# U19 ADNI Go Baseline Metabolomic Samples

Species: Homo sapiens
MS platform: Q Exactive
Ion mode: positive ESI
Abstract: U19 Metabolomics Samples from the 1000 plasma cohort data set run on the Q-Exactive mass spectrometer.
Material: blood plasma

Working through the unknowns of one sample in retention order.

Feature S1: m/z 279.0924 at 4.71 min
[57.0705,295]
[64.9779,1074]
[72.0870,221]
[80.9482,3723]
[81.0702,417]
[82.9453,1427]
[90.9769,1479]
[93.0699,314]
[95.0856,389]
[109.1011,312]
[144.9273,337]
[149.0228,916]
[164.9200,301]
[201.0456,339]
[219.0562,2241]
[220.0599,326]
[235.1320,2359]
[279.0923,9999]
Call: Ion formula C18H16OP+; adduct and structure open. Some main peaks are unassigned, so the spectrum may be mixed.

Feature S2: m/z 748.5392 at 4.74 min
[55.0549,1584] = C4H7+
[57.0705,3103] = C4H9+
[59.0115,636]
[59.0497,9999] = C3H7O+
[62.0572,660]
[70.0553,687]
[87.0808,886] = C5H11O+
[89.0599,5834] = C4H9O2+
[101.0599,743] = C5H9O2+
[101.0962,1147] = C6H13O+
[103.0754,3003] = C5H11O2+
[159.1373,2910] = C9H19O2+
[177.9294,772]
[184.1812,765]
[524.5471,1037]
[677.7371,1034]
Call: Ion C36H78NO14+, likely [M+NH4]+ of C36H74O14; structure open. Class: Organooxygen compounds. A better scan would help confirm this. (p = 0.88)

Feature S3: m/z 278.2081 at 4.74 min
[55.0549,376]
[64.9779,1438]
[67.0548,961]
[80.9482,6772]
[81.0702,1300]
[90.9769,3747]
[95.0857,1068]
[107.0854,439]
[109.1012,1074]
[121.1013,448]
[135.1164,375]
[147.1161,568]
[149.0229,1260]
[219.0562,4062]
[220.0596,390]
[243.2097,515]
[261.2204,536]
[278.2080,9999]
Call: Ion formula C15H29NNaO2+; adduct and structure open. Another ion of the same compound would help confirm this. Some main peaks are unassigned, so the spectrum may be mixed.
